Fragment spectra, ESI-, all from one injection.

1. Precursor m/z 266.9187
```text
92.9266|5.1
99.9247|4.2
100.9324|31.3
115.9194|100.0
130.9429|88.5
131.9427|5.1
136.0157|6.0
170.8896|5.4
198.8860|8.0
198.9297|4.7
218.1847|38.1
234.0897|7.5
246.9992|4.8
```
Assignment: Likely inorganic or metal-containing ion. The spectrum may be mixed. Retention 685 s. Collision energy 40.

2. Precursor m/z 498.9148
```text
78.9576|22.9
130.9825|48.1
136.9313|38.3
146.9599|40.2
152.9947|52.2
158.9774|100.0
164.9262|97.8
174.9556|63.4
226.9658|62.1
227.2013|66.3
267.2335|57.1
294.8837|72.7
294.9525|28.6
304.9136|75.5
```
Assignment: Likely inorganic or metal-containing ion. The spectrum may be mixed. Retention 685 s. Collision energy 40.

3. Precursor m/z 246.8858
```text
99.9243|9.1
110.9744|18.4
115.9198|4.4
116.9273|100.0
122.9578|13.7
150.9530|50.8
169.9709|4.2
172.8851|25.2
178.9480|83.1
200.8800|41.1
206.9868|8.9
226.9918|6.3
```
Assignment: Mass differences fit CH2O2 to 200.8800. The spectrum may be mixed. Retention 685 s. Collision energy 40.

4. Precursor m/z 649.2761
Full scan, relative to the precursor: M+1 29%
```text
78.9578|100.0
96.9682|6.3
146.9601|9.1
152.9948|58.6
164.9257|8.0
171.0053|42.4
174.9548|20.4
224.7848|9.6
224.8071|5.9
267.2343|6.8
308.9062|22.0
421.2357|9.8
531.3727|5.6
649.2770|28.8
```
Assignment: Assigned ions: 171.0053 C3H8O6P-, 152.9948 C3H6O5P-, 78.9578 O3P-. Tentative composition C26H51O14P2-. Retention 685 s. Collision energy 40.

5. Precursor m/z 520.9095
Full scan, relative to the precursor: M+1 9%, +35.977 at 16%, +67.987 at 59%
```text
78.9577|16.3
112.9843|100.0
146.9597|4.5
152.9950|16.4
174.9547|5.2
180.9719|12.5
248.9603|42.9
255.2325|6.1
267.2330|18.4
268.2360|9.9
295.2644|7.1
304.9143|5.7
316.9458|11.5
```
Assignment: Likely inorganic or metal-containing ion. Retention 685 s. Collision energy 40.

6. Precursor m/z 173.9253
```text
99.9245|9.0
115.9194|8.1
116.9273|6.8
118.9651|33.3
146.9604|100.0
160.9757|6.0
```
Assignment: Likely inorganic or metal-containing ion. Retention 685 s. Collision energy 40.

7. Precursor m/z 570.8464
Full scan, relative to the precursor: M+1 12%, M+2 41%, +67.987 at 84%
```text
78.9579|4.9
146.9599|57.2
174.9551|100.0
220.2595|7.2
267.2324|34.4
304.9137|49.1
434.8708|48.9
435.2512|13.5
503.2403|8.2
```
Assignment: Likely inorganic or metal-containing ion. Retention 685 s. Collision energy 40.

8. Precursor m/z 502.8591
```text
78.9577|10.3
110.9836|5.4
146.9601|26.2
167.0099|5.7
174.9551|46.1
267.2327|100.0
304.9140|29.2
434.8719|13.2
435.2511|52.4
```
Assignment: Likely inorganic or metal-containing ion. A better scan would help confirm this. The spectrum may be mixed. Retention 685 s. Collision energy 40.

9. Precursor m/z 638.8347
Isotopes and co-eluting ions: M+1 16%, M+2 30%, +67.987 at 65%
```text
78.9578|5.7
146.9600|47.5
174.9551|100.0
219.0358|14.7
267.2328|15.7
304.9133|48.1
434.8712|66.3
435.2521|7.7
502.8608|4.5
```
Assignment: Likely inorganic or metal-containing ion. Retention 685 s. Collision energy 40.

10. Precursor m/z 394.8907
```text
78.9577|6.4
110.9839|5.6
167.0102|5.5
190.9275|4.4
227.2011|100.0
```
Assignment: Likely inorganic or metal-containing ion. A better scan would help confirm this. The spectrum may be mixed. Retention 685 s. Collision energy 40.

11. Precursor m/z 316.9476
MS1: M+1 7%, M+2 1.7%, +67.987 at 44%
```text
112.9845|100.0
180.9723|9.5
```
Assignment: Likely salt cluster ion: C5HO6F6Na2-. Retention 686 s. Collision energy 40.

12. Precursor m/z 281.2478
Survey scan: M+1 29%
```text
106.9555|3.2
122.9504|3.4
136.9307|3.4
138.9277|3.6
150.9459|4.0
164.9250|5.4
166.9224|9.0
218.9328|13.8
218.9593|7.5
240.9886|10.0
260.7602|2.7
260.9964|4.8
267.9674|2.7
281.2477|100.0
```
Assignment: Tentative composition C18H33O2-. A better scan would help confirm this. Retention 686 s. Collision energy 40.

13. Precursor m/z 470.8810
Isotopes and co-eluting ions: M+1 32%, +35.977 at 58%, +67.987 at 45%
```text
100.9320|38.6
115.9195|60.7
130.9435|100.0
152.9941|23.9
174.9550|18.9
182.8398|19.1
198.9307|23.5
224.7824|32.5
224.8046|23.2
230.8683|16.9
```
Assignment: Likely inorganic or metal-containing ion. Retention 686 s. Collision energy 40.

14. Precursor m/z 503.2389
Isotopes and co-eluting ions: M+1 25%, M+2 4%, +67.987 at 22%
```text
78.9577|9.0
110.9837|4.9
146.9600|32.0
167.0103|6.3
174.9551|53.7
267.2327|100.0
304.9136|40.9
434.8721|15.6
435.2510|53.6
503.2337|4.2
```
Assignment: Likely the lipid LPA 18:1 (C21H41O7P, [M-H+HCOONa]-). This ion alone may not settle the call. Retention 686 s. Collision energy 40.

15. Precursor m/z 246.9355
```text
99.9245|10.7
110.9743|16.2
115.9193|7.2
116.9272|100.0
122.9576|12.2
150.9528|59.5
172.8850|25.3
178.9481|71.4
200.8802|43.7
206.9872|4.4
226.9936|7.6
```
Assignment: Likely inorganic or metal-containing ion. The spectrum may be mixed. Retention 686 s. Collision energy 40.

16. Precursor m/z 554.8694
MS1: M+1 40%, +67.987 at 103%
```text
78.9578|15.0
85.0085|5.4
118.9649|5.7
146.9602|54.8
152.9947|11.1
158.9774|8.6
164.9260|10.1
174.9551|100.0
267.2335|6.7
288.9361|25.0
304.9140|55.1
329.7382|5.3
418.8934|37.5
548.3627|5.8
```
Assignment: Likely inorganic or metal-containing ion. Retention 687 s. Collision energy 40.

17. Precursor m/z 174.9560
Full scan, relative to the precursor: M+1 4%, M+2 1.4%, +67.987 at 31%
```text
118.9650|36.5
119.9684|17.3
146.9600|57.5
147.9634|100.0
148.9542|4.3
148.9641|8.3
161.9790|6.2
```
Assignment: Likely inorganic or metal-containing ion. Retention 687 s. Collision energy 40.

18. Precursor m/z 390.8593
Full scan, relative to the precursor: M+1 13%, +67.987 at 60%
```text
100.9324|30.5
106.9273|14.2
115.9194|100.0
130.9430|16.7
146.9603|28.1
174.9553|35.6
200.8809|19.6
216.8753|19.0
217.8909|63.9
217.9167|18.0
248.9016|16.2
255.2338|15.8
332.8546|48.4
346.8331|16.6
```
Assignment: Likely inorganic or metal-containing ion. Retention 687 s. Collision energy 40.

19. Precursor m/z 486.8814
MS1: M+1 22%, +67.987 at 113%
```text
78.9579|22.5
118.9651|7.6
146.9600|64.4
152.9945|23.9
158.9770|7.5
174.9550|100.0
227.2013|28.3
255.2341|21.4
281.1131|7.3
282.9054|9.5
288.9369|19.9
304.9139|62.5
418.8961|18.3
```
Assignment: Likely inorganic or metal-containing ion. Retention 687 s. Collision energy 40.

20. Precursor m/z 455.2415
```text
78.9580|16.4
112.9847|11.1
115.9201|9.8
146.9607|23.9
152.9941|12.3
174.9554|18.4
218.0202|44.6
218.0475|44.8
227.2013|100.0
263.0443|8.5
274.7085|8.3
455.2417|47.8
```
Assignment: Tentative composition C20H40O9P-. The spectrum may be mixed. Retention 687 s. Collision energy 40.

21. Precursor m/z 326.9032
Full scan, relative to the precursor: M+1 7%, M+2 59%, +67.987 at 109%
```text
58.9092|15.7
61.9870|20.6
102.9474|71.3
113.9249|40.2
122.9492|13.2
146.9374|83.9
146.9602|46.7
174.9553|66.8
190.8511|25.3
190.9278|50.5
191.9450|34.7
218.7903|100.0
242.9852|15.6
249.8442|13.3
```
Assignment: Likely inorganic or metal-containing ion. Retention 688 s. Collision energy 40.

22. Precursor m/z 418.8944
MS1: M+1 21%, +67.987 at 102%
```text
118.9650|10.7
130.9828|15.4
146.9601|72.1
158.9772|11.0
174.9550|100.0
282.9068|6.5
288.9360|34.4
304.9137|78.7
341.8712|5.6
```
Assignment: Likely inorganic or metal-containing ion. Retention 688 s. Collision energy 40.

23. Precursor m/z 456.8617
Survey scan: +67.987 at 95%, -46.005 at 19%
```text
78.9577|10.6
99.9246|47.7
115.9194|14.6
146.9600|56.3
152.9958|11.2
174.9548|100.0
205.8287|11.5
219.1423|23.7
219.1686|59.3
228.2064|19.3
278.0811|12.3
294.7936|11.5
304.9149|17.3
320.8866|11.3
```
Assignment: Likely inorganic or metal-containing ion. Retention 688 s. Collision energy 40.

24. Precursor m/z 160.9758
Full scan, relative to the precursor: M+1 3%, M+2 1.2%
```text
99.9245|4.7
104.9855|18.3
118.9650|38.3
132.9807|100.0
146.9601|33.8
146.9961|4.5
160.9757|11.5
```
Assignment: Mass differences fit CO to 132.9807, C2H2O to 118.9650. Tentative formulas, best first: C4H2ClN2O3- (76% of fragment height). Retention 688 s. Collision energy 40.

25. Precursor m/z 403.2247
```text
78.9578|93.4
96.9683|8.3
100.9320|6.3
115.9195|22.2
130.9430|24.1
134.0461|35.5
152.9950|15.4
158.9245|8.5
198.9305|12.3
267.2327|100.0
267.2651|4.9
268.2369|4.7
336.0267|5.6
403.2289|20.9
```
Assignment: Tentative composition C20H36O6P-. The spectrum may be mixed. Retention 688 s. Collision energy 40.
Structure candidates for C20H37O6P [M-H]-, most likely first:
  CCCCCCC1CC1CCCCCCCC(=O)OCC1COP(=O)(O)O1, p=16%
  CCCCCCCC=CCCCCCCCC(=O)OCC1COP(=O)(O)O1 (in silico), p=5%
  not listed, p=79%

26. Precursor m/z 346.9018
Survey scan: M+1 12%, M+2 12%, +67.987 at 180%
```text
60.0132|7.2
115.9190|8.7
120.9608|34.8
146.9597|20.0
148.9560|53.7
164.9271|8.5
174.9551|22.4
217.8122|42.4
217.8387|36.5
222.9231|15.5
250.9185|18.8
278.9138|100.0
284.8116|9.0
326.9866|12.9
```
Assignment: Likely inorganic or metal-containing ion. Retention 688 s. Collision energy 40.

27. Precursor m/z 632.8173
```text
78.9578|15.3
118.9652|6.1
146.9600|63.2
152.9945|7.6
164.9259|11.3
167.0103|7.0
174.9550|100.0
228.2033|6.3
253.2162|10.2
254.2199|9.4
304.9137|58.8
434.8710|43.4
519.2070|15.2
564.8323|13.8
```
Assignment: Likely inorganic or metal-containing ion. The spectrum may be mixed. Retention 689 s. Collision energy 40.

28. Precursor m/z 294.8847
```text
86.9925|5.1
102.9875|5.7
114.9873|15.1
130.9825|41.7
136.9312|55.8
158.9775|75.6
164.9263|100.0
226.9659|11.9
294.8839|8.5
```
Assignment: Likely inorganic or metal-containing ion. The spectrum may be mixed. Retention 689 s. Collision energy 40.

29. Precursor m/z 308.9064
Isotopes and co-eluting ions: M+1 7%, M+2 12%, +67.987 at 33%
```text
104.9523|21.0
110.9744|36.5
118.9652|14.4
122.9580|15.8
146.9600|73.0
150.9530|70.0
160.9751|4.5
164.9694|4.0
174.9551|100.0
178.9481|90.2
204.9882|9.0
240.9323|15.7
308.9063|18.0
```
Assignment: Likely inorganic or metal-containing ion. Retention 689 s. Collision energy 40.

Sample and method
Organism or sample type: Edwardsiella tarda
Acquired on: Agilent 6470A
This injection: time: 5 h; material: Bacterial cells; strain: ATCC 15947; medium: M9 minimal medium; treatment: control (no arginine); sample source: Wild-type
Study: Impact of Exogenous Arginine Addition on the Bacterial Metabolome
